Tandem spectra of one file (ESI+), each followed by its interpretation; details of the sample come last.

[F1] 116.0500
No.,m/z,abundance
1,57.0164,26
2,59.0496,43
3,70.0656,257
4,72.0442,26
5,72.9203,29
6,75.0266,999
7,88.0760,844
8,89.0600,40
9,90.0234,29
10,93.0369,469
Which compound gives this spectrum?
Unassigned. Retention 827 s.

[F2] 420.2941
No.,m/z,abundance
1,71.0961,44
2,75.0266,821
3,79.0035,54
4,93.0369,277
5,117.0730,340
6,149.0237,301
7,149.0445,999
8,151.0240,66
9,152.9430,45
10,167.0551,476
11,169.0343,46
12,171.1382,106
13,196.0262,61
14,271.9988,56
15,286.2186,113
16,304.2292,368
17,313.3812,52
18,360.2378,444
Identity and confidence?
Fragments with one fitting formula: 171.1382 C10H19O2+, 149.0445 C5H9O5+. Formula candidates: C22H46NO2S2+ (score 0.47, explains 76%). Retention 828 s.

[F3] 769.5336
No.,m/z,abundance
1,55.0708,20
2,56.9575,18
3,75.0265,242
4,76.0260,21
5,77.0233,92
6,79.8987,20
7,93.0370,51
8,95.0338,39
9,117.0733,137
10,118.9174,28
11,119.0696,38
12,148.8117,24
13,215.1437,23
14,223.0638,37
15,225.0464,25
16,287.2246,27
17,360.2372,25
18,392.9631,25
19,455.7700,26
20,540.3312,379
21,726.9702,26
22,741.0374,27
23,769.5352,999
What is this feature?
Fragments with one fitting formula: 119.0696 C5H11O3+, 77.0233 C2H5O3+. Retention 830 s.

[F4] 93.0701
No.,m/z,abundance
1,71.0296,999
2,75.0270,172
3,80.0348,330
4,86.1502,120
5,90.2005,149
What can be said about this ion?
Best ion formula, uncertain: C7H9+. May be an in-source fragment. Much of the strong signal is not assigned to this ion. Retention 846 s.

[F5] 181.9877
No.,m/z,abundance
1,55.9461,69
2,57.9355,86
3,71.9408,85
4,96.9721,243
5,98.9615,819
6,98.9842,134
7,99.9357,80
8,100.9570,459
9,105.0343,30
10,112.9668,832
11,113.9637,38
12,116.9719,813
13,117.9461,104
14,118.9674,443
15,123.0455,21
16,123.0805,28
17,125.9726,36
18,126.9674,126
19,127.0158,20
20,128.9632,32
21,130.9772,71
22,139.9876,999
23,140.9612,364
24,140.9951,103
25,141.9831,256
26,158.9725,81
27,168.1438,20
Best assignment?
Likely inorganic or metal-containing ion. Confidence 0.80. Retention 849 s.

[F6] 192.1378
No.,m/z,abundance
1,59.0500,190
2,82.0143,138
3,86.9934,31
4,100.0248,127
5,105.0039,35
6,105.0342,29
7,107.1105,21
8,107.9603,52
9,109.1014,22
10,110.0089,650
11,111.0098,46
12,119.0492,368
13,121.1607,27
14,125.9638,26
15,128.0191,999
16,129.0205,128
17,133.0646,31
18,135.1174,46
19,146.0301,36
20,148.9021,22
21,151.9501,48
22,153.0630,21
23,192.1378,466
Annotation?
Best ion formula, uncertain: C12H18NO+. A better scan would help confirm this. Much of the strong signal is not assigned to this ion. Retention 852 s.

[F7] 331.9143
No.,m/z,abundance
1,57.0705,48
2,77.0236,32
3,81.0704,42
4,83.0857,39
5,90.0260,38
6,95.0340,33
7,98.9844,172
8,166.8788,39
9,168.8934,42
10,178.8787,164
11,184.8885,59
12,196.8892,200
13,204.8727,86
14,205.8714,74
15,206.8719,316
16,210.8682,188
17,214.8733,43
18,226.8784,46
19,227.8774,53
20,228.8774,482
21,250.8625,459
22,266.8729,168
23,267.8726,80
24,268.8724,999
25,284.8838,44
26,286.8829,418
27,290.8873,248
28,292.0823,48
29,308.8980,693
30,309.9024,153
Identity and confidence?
Likely inorganic or metal-containing ion. Confidence 0.80. Retention 852 s.

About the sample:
The study covers: Bacteria, Fungi
MS platform: Q Exactive Plus
Material: building material coupon swab
Setting: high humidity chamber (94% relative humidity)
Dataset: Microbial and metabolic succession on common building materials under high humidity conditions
Tags: metabolomics, built environment
MassIVE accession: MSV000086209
